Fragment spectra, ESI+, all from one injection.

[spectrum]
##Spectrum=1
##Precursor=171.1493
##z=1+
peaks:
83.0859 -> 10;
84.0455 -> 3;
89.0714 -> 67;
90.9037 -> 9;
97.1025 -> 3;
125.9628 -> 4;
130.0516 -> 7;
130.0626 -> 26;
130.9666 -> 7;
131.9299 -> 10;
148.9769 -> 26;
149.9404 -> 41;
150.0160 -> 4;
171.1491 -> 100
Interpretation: C9H19N2O+; most likely C9H18N2O as [M+H]+. No structure assigned. Retention time: 5.2 min.

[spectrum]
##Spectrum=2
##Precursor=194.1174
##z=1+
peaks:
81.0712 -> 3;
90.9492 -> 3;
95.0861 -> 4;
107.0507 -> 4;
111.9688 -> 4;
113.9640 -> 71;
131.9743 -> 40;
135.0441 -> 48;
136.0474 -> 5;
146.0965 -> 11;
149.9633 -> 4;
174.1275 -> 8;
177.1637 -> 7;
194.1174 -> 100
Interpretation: The ion is C11H16NO2+. A better scan would help confirm this. Retention time: 5.4 min.

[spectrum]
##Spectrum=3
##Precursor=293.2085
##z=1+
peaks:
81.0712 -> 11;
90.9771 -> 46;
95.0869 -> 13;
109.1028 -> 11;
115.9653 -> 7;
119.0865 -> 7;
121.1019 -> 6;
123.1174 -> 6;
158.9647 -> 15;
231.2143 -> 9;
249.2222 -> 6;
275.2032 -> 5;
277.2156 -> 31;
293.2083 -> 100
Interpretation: Tentative composition C16H30NaO3+. This ion alone may not settle the call. Retention time: 5.2 min.

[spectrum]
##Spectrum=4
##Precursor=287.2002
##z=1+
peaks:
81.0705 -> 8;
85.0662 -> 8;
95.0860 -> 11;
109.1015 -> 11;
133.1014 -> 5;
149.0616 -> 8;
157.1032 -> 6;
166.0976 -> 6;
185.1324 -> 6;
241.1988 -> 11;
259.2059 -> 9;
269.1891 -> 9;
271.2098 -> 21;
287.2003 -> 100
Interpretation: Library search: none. No formula scored well. Neutral losses: H2O to 269.1891, CO to 259.2059. Low-mass fragments fit 133.1014 C10H13+, 109.1015 C8H13+, 95.0860 C7H11+, 81.0705 C6H9+. Retention time: 5.4 min.

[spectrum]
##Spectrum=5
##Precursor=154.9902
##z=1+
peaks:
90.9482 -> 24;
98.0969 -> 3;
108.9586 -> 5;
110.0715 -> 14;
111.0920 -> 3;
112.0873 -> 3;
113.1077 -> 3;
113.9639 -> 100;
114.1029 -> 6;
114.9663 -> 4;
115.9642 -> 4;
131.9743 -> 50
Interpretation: Reads as inorganic or metal-containing ion. Retention time: 5.5 min.

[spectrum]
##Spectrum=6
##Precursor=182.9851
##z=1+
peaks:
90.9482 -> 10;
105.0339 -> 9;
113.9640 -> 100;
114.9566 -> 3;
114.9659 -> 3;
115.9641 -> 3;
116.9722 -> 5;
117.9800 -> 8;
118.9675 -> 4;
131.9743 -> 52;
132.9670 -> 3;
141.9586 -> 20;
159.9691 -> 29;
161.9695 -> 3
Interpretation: Reads as inorganic or metal-containing ion. Retention time: 5.3 min.

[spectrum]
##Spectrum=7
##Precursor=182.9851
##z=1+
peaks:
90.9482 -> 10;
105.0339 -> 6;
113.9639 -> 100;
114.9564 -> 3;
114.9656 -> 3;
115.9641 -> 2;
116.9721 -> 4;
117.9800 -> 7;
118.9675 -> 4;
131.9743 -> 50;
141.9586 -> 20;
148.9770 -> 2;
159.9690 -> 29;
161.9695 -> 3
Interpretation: Reads as inorganic or metal-containing ion. Retention time: 5.5 min.

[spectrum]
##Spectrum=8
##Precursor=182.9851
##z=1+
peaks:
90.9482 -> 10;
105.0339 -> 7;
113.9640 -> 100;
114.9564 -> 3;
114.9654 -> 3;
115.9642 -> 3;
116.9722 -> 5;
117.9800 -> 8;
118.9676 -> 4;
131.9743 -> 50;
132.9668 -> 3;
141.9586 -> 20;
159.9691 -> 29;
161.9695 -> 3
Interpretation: Reads as inorganic or metal-containing ion. Retention time: 5.4 min.

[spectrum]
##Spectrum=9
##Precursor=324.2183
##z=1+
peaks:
81.0705 -> 63 <C6H9+>;
83.0861 -> 74 <C6H11+>;
85.1018 -> 64 <C6H13+>;
95.0860 -> 83 <C7H11+>;
97.1016 -> 76 <C7H13+>;
109.1015 -> 54 <C8H13+>;
121.1014 -> 59 <C9H13+>;
135.1168 -> 72 <C10H15+>;
149.0236 -> 42 <C8H5O3+>;
149.1326 -> 61 <C11H17+>;
163.1484 -> 42 <C12H19+>;
247.2421 -> 90;
265.2523 -> 100;
283.2629 -> 40
Interpretation: C18H30NO4+; most likely C18H26O4 as [M+NH4]+. No structure assigned. Retention time: 5.5 min.

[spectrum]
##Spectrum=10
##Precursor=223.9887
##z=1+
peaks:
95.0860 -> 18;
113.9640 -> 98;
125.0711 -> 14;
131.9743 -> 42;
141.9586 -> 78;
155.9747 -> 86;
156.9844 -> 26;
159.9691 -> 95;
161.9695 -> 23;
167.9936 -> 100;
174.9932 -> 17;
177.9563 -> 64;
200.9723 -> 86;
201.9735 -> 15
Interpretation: Reads as inorganic or metal-containing ion. Retention time: 5.5 min.

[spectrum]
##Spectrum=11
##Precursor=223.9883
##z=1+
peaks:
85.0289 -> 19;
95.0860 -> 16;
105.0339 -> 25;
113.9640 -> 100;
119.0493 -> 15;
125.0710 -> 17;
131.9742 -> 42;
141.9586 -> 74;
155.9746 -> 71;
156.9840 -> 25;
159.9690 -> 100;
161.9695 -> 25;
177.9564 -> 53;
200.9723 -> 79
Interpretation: Reads as inorganic or metal-containing ion. Retention time: 5.4 min.

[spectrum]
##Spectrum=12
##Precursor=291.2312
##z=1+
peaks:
81.0705 -> 13 <C6H9+>;
85.0654 -> 49 <C5H9O+>;
95.0860 -> 17 <C7H11+>;
109.1015 -> 21 <C8H13+>;
119.0857 -> 13 <C9H11+>;
135.1168 -> 16 <C10H15+>;
147.1168 -> 13 <C11H15+>;
149.1326 -> 16 <C11H17+>;
199.1482 -> 17;
231.2108 -> 15 <C17H27+ (C2H4O2 lost)>;
255.2105 -> 52 <C19H27+ (2 H2O lost)>;
256.2140 -> 12;
273.2210 -> 52 <C19H29O+ (H2O lost)>;
291.2314 -> 100 <precursor>
Interpretation: C19H31O2+; most likely C19H30O2 as [M+H]+. No structure assigned. Retention time: 5.5 min.

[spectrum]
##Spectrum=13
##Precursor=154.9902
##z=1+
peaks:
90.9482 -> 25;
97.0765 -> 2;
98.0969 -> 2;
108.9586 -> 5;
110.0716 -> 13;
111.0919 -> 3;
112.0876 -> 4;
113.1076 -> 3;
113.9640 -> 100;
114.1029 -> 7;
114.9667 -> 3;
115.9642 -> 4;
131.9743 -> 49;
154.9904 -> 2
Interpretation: Reads as inorganic or metal-containing ion. Retention time: 5.6 min.

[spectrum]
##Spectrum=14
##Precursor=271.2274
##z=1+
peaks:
81.0704 -> 49 <C6H9+>;
83.0861 -> 52 <C6H11+>;
90.0555 -> 69;
95.0860 -> 100 <C7H11+>;
97.1017 -> 36 <C7H13+>;
107.0870 -> 15;
109.1015 -> 69 <C8H13+>;
111.1171 -> 21 <C8H15+>;
121.1029 -> 18;
123.1184 -> 18;
135.0823 -> 18;
135.1188 -> 28;
235.2094 -> 15;
271.2282 -> 51 <precursor>
Interpretation: C16H31O3+; most likely C16H30O3 as [M+H]+. No structure assigned. A better scan would help confirm this. Retention time: 5.2 min.

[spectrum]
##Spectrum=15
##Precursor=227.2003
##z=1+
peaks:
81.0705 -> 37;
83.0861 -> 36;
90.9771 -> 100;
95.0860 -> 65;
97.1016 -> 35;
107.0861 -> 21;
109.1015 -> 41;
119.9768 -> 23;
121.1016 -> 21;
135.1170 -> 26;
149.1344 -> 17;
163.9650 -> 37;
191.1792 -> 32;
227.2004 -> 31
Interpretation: C14H27O2+; most likely C14H26O2 as [M+H]+. No structure assigned. Retention time: 5.2 min.

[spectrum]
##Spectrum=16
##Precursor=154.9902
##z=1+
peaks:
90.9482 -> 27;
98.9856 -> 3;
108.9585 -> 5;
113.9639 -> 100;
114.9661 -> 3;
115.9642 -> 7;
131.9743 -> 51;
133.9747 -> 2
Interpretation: Reads as inorganic or metal-containing ion. Retention time: 5.2 min.

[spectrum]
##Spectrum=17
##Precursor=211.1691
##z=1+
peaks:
81.0704 -> 27 <C6H9+>;
83.0861 -> 32 <C6H11+>;
85.0290 -> 76 <C4H5O2+>;
91.0547 -> 69 <C7H7+>;
95.0860 -> 43 <C7H11+>;
97.1016 -> 35 <C7H13+>;
98.9846 -> 100;
105.0338 -> 51;
109.1016 -> 37 <C8H13+>;
121.1015 -> 19 <C9H13+ (C4H10O2 lost)>;
123.1171 -> 18 <C9H15+ (C4H8O2 lost)>;
177.1637 -> 16;
193.1612 -> 19;
211.1689 -> 74 <precursor>
Interpretation: C13H23O2+; most likely C13H22O2 as [M+H]+. No structure assigned. Retention time: 5.2 min.

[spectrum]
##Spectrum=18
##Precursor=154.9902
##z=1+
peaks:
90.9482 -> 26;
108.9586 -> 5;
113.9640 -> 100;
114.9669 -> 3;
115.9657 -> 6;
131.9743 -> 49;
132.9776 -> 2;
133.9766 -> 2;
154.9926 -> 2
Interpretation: Reads as inorganic or metal-containing ion. Retention time: 5.3 min.

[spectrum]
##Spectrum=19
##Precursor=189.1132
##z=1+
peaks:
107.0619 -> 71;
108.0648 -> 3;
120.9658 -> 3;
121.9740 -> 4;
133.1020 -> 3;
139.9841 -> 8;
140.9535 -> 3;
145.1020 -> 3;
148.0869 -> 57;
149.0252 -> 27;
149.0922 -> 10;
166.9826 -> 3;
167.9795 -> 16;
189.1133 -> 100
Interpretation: The ion is C10H13N4+. A better scan would help confirm this. Retention time: 5.2 min.

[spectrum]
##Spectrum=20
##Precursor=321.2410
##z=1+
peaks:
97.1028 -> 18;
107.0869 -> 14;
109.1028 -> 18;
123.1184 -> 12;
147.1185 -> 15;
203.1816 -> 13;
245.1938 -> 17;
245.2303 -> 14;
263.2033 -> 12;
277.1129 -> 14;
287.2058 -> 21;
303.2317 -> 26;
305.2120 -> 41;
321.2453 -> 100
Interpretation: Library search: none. No formula scored well. Neutral losses: H2O to 303.2317. Retention time: 5.3 min.

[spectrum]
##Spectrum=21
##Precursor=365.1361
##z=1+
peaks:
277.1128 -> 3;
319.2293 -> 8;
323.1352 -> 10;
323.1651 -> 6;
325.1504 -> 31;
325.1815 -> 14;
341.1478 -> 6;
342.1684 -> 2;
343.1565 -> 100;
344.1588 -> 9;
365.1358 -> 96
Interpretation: The ion is C20H22NaO5+. A better scan would help confirm this. Much of the strong signal is not assigned to this ion. Retention time: 5.3 min.

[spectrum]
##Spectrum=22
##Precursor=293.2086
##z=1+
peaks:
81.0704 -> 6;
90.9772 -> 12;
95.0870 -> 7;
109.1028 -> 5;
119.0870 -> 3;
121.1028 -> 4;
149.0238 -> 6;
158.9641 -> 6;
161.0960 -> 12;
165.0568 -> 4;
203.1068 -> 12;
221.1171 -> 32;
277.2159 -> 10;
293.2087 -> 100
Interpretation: Tentative composition C16H30NaO3+. This ion alone may not settle the call. Retention time: 5.3 min.

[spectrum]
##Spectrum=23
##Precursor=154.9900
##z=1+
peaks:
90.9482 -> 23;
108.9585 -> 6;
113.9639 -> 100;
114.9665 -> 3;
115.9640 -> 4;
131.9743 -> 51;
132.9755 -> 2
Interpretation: Reads as inorganic or metal-containing ion. Retention time: 5.4 min.

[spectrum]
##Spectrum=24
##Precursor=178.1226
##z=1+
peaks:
81.0711 -> 3;
88.0229 -> 4;
91.0547 -> 11 <C7H7+ (C4H9NO lost)>;
95.0860 -> 5 <C7H11+ (C4H5NO lost)>;
109.1025 -> 3;
113.9639 -> 6;
116.9720 -> 3;
119.0494 -> 41 <C8H7O+ (C3H9N lost)>;
120.0526 -> 4;
128.9520 -> 3;
131.9743 -> 5;
146.9632 -> 3;
155.9747 -> 6;
178.1225 -> 100 <precursor>
Interpretation: The ion is C11H16NO+. A better scan would help confirm this. Retention time: 5.3 min.

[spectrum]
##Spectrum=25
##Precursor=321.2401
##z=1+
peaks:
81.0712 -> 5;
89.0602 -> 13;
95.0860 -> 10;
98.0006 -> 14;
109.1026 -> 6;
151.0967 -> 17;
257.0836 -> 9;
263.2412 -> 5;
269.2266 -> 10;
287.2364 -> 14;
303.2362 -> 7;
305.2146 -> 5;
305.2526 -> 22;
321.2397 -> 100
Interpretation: C18H34NaO3+; most likely C18H34O3 as [M+Na]+. No structure assigned. Retention time: 5.5 min.

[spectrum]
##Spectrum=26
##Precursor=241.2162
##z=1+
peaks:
81.0705 -> 34 <C6H9+>;
83.0862 -> 20 <C6H11+>;
85.0661 -> 13;
93.0712 -> 13;
95.0859 -> 53 <C7H11+>;
97.1017 -> 21 <C7H13+>;
107.0860 -> 17 <C8H11+>;
109.1016 -> 38 <C8H13+>;
121.1027 -> 11;
123.1173 -> 19 <C9H15+>;
135.1168 -> 19;
149.1323 -> 15;
205.1950 -> 18 <C15H25+ (2 H2O lost)>;
241.2159 -> 100 <precursor>
Interpretation: C15H29O2+; most likely C15H28O2 as [M+H]+. No structure assigned. Retention time: 5.3 min.

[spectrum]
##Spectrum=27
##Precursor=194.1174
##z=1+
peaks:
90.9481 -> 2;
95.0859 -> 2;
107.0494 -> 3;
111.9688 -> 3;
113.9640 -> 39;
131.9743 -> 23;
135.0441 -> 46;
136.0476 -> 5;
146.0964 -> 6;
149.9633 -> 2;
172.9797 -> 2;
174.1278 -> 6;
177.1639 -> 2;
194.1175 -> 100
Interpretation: The ion is C11H16NO2+. A better scan would help confirm this. Retention time: 5.3 min.

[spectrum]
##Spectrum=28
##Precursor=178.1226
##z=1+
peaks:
81.0712 -> 2;
88.0220 -> 4;
91.0547 -> 12 <C7H7+ (C4H9NO lost)>;
95.0867 -> 2;
113.9638 -> 4;
116.9735 -> 3;
119.0494 -> 43 <C8H7O+ (C3H9N lost)>;
120.0527 -> 4;
121.0661 -> 1;
128.9524 -> 2;
131.9759 -> 3;
138.9940 -> 1;
155.9768 -> 6;
178.1225 -> 100 <precursor>
Interpretation: The ion is C11H16NO+. A better scan would help confirm this. Retention time: 5.2 min.

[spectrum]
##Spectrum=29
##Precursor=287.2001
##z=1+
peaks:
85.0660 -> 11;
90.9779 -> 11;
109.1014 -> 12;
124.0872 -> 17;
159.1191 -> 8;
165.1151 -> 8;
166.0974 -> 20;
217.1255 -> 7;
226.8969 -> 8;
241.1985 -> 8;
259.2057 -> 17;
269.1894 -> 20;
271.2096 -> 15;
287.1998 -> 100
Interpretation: The ion is C19H27O2+. A better scan would help confirm this. Retention time: 5.2 min.

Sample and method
Listed for the study as a whole: Homo sapiens, environmental samples
Acquired on: Orbitrap (Q-Exactive)
Preparation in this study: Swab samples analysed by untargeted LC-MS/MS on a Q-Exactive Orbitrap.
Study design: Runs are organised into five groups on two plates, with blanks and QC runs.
Run details: material: swab
Accession: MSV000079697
